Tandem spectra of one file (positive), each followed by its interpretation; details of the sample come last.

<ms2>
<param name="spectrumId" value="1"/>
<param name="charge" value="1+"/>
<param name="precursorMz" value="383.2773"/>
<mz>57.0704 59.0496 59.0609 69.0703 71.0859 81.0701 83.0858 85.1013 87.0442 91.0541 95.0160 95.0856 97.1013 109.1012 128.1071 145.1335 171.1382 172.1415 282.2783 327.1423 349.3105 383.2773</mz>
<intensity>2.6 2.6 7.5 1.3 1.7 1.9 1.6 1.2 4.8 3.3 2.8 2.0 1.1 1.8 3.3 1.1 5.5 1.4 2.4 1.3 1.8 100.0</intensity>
<assignment>"C4H9+" "C3H7O+" "" "C5H9+" "C5H11+" "C6H9+" "C6H11+" "C6H13+" "C4H7O2+" "C7H7+" "" "C7H11+" "C7H13+" "C8H13+" "" "" "C10H19O2+" "" "" "" "" "C20H40NaO5+ precursor"</assignment>
</ms2>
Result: Tentative composition C20H40NaO5+. Another ion of the same compound would help confirm this. It comes off at 344 s.

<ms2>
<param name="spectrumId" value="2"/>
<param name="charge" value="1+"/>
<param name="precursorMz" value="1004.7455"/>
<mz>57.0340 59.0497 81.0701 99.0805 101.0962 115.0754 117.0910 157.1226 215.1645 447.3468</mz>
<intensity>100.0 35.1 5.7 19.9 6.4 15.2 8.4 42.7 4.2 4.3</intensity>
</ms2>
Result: Small ions: 81.0701 C6H9+, 59.0497 C3H7O+, 57.0340 C3H5O+. It comes off at 346 s.

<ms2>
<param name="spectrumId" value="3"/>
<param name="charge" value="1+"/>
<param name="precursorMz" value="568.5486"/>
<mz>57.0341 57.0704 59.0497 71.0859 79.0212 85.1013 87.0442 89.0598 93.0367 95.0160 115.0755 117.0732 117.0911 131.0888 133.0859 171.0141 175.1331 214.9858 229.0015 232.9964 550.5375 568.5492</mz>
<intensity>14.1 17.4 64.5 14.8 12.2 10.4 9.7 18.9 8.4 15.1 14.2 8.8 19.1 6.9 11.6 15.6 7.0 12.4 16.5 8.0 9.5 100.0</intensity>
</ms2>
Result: Neutral losses: H2O to 550.5375. Small ions: 89.0598 C4H9O2+, 87.0442 C4H7O2+, 85.1013 C6H13+, 71.0859 C5H11+, 59.0497 C3H7O+, 57.0704 C4H9+, 57.0341 C3H5O+. It comes off at 341 s.

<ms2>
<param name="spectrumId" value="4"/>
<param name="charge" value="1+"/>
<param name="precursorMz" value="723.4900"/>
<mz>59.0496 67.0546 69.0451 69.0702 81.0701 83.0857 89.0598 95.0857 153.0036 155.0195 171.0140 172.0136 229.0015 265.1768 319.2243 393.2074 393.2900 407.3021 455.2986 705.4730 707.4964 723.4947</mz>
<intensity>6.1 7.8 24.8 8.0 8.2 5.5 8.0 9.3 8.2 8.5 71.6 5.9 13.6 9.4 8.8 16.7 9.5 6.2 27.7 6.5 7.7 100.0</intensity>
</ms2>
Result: Small ions: 95.0857 C7H11+, 89.0598 C4H9O2+, 83.0857 C6H11+, 81.0701 C6H9+, 69.0702 C5H9+, 69.0451 C3H5N2+, 67.0546 C5H7+, 59.0496 C3H7O+. It comes off at 342 s.

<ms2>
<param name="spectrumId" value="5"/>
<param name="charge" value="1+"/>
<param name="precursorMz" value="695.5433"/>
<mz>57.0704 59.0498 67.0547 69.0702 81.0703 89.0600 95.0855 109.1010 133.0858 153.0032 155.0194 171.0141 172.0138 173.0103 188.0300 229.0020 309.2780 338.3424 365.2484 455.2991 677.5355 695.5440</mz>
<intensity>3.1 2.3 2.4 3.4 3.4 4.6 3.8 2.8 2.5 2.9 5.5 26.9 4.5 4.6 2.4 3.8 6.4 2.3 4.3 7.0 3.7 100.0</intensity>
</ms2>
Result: Neutral losses: H2O to 677.5355. Small ions: 109.1010 C8H13+, 95.0855 C7H11+, 89.0600 C4H9O2+, 81.0703 C6H9+, 69.0702 C5H9+, 67.0547 C5H7+, 59.0498 C3H7O+, 57.0704 C4H9+. It comes off at 348 s.

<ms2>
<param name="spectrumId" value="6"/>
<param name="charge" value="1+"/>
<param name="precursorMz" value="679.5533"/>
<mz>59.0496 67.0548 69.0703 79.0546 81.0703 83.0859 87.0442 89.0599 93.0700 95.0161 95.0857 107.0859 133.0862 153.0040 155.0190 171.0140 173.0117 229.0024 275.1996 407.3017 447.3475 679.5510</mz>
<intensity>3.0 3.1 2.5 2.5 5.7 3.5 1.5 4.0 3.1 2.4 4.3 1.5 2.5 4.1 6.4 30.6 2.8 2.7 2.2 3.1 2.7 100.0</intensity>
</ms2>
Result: Small ions: 133.0862 C6H13O3+, 107.0859 C8H11+, 95.0857 C7H11+, 93.0700 C7H9+, 89.0599 C4H9O2+, 83.0859 C6H11+, 81.0703 C6H9+, 79.0546 C6H7+, 69.0703 C5H9+, 67.0548 C5H7+, 59.0496 C3H7O+. It comes off at 345 s.

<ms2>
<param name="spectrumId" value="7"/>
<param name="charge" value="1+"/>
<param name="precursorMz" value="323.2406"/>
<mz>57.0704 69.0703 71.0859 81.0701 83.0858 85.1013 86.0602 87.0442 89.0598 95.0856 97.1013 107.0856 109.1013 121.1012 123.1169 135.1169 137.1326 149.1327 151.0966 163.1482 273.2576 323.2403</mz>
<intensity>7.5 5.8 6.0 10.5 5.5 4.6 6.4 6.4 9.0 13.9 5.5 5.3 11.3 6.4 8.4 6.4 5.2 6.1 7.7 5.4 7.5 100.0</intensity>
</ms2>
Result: Small ions: 163.1482 C12H19+, 149.1327 C11H17+, 137.1326 C10H17+, 135.1169 C10H15+, 123.1169 C9H15+, 121.1012 C9H13+, 109.1013 C8H13+, 107.0856 C8H11+, 97.1013 C7H13+, 95.0856 C7H11+, 89.0598 C4H9O2+, 87.0442 C4H7O2+, 86.0602 C4H8NO+, 85.1013 C6H13+, 83.0858 C6H11+, 81.0701 C6H9+, 71.0859 C5H11+, 69.0703 C5H9+, 57.0704 C4H9+. It comes off at 339 s.

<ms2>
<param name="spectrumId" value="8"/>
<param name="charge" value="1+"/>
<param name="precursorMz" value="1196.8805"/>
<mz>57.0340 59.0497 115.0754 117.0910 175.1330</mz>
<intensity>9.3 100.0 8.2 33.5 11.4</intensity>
<assignment>"C3H5O+" "C3H7O+" "C6H11O2+" "C6H13O2+" "C9H19O3+"</assignment>
</ms2>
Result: Tentatively CC(O)COC(C)COC(C)COC(C)COC(C)COC(C)COC(C)COC(C)COC(C)COC(C)COC(C)COC(C)COC(C)COC(C)COC(C)COC(C)COC(C)COC(C)COC(C)COC(C)CO (C60H122O21, [M+NH4]+). Likely class: Organooxygen compounds. It comes off at 343 s.
Possible structures for C60H122O21 [M+NH4]+ (probability): CC(O)COC(C)COC(C)COC(C)COC(C)COC(C)COC(C)COC(C)COC(C)COC(C)COC(C)COC(C)COC(C)COC(C)COC(C)COC(C)COC(C)COC(C)COC(C)COC(C)CO, p=53% | something else, p=47%

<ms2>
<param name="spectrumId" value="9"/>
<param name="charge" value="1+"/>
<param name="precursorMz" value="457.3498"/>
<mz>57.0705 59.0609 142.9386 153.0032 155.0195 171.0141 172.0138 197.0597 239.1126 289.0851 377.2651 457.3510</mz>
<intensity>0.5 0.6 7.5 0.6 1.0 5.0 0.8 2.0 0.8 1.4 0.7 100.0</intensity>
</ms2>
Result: Small ions: 59.0609 C2H7N2+, 57.0705 C4H9+. It comes off at 342 s.

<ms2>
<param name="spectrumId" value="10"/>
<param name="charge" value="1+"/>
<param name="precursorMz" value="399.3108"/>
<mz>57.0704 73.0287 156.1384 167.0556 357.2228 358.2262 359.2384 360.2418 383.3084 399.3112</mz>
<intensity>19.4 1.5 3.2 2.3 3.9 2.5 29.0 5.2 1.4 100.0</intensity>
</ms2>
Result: Small ions: 73.0287 C3H5O2+, 57.0704 C4H9+. It comes off at 342 s.

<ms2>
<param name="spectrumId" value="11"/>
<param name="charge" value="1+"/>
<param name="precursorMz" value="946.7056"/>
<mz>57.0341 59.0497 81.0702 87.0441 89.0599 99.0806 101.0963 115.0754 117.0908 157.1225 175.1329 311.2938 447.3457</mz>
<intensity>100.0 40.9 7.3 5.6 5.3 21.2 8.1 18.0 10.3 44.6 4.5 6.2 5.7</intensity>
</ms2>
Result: Small ions: 89.0599 C4H9O2+, 87.0441 C4H7O2+, 81.0702 C6H9+, 59.0497 C3H7O+, 57.0341 C3H5O+. It comes off at 344 s.

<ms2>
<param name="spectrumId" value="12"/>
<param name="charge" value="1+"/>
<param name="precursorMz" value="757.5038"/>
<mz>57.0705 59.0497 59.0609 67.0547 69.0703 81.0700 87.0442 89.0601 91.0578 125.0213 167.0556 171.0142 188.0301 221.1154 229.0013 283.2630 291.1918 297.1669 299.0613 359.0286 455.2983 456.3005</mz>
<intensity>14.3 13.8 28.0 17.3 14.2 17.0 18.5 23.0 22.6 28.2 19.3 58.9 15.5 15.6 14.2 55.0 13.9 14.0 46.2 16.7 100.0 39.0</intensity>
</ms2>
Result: Small ions: 89.0601 C4H9O2+, 87.0442 C4H7O2+, 81.0700 C6H9+, 69.0703 C5H9+, 67.0547 C5H7+, 59.0609 C2H7N2+, 59.0497 C3H7O+, 57.0705 C4H9+. It comes off at 346 s.

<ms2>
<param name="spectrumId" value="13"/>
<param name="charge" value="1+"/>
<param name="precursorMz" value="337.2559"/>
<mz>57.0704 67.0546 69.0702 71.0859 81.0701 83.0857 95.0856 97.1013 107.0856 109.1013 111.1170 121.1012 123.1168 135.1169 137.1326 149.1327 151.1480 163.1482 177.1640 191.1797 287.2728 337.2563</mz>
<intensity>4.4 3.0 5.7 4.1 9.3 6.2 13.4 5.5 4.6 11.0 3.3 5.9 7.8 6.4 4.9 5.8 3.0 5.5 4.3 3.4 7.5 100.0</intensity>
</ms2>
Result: Tentative formulas, best first: C21H37OS+, score 0.80. If C21H37OS+: fragments: 287.2728 C21H35+, 191.1797 C14H23+, 177.1640 C13H21+, 163.1482 C12H19+, 151.1480 C11H19+, 149.1327 C11H17+, 137.1326 C10H17+, 135.1169 C10H15+, 123.1168 C9H15+, 121.1012 C9H13+, 111.1170 C8H15+, 109.1013 C8H13+, 107.0856 C8H11+, 97.1013 C7H13+, 95.0856 C7H11+, 83.0857 C6H11+, 81.0701 C6H9+, 71.0859 C5H11+, 69.0702 C5H9+, 67.0546 C5H7+, 57.0704 C4H9+. It comes off at 345 s.

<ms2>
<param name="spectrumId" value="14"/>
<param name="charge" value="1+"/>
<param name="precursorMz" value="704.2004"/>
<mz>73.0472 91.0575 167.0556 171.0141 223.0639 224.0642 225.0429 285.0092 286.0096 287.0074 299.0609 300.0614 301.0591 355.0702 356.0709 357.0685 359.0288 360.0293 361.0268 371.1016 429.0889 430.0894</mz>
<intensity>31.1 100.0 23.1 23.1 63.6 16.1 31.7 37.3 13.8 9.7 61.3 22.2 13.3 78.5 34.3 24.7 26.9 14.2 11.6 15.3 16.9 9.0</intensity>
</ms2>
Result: Reads as siloxane background ion. It comes off at 345 s.

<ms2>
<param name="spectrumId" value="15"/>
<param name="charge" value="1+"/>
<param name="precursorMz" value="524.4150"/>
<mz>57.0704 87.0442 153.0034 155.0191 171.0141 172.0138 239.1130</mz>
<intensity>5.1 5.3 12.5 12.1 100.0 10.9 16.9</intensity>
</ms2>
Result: Small ions: 87.0442 C4H7O2+, 57.0704 C4H9+. It comes off at 344 s.

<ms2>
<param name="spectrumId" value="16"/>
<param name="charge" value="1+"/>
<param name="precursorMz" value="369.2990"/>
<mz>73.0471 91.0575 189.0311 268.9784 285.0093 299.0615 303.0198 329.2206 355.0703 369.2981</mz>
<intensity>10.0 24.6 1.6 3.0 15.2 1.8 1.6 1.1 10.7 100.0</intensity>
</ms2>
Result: Composition C20H42NaO4+; not identified further. Another ion of the same compound would help confirm this. It comes off at 343 s.

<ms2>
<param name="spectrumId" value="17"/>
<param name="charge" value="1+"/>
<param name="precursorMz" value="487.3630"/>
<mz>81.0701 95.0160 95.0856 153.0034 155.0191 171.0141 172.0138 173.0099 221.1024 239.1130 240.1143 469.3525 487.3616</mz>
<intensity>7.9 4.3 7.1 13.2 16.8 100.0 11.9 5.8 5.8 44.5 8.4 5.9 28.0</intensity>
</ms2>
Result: Small ions: 95.0856 C7H11+, 81.0701 C6H9+. It comes off at 339 s.

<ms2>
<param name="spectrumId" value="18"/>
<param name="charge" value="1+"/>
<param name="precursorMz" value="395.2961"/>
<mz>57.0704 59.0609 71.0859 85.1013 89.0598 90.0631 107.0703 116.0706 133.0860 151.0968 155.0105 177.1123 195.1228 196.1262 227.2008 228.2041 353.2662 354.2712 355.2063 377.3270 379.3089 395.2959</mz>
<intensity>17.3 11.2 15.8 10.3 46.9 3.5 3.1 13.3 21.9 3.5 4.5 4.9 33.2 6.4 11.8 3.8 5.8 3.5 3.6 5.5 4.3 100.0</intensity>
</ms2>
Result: Small ions: 116.0706 C5H10NO2+, 107.0703 C4H11O3+, 89.0598 C4H9O2+, 85.1013 C6H13+, 71.0859 C5H11+, 59.0609 C2H7N2+, 57.0704 C4H9+. It comes off at 341 s.

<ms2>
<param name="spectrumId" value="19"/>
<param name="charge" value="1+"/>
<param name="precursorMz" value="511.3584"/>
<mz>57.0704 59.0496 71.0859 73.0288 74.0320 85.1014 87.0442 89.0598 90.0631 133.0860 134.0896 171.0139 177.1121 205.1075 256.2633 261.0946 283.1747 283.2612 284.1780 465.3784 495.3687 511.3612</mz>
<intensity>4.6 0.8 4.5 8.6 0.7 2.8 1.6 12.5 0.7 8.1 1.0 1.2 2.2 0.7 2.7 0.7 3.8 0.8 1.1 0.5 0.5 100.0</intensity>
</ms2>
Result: Small ions: 89.0598 C4H9O2+, 87.0442 C4H7O2+, 85.1014 C6H13+, 73.0288 C3H5O2+, 71.0859 C5H11+, 59.0496 C3H7O+, 57.0704 C4H9+. It comes off at 340 s.

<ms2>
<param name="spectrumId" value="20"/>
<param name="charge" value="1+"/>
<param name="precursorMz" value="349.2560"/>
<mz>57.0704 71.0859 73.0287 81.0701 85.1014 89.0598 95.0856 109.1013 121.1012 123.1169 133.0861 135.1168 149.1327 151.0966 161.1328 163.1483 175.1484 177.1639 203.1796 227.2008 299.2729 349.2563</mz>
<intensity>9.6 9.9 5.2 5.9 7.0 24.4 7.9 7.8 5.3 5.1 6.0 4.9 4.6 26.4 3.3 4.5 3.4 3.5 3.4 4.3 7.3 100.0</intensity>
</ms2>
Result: Small ions: 163.1483 C12H19+, 161.1328 C12H17+, 149.1327 C11H17+, 135.1168 C10H15+, 123.1169 C9H15+, 121.1012 C9H13+, 109.1013 C8H13+, 95.0856 C7H11+, 89.0598 C4H9O2+, 85.1014 C6H13+, 81.0701 C6H9+, 73.0287 C3H5O2+, 71.0859 C5H11+, 57.0704 C4H9+. It comes off at 345 s.

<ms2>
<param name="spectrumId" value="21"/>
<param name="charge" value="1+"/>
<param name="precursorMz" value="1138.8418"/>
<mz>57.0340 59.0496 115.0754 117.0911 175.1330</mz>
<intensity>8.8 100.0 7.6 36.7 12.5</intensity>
<assignment>"C3H5O+" "C3H7O+" "C6H11O2+" "C6H13O2+" "C9H19O3+"</assignment>
</ms2>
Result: Tentatively CC(O)COC(C)COC(C)COC(C)COC(C)COC(C)COC(C)COC(C)COC(C)COC(C)COC(C)COC(C)COC(C)COC(C)COC(C)COC(C)COC(C)COC(C)COC(C)CO (C57H116O20, [M+NH4]+). It comes off at 339 s.
Possible structures for C57H116O20 [M+NH4]+ (probability): CC(O)COC(C)COC(C)COC(C)COC(C)COC(C)COC(C)COC(C)COC(C)COC(C)COC(C)COC(C)COC(C)COC(C)COC(C)COC(C)COC(C)COC(C)COC(C)CO, p=56% | something else, p=44%

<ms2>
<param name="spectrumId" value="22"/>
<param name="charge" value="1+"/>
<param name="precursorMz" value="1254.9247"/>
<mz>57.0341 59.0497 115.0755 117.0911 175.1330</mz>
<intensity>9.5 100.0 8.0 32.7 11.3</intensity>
<assignment>"C3H5O+" "C3H7O+" "C6H11O2+" "C6H13O2+" "C9H19O3+"</assignment>
</ms2>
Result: [M+NH4]+ of C63H128O22, probably CC(O)COC(C)COC(C)COC(C)COC(C)COC(C)COC(C)COC(C)COC(C)COC(C)COC(C)COC(C)COC(C)COC(C)COC(C)COC(C)COC(C)COC(C)COC(C)COC(C)COC(C)CO. It comes off at 347 s.
Possible structures for C63H128O22 [M+NH4]+ (probability): CC(O)COC(C)COC(C)COC(C)COC(C)COC(C)COC(C)COC(C)COC(C)COC(C)COC(C)COC(C)COC(C)COC(C)COC(C)COC(C)COC(C)COC(C)COC(C)COC(C)COC(C)CO, p=74% | something else, p=26%

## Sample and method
Mass spectrometer: Q Exactive
Preparation in this study: Thermo Vanquish UHPLC coupled to Q Exactive, data-dependent acquisition, positive ionisation mode.
This injection: method: Q Exactive, Vanquish, DDA, positive mode
Dataset: cyclic peptide 94NPD2 - positive mode
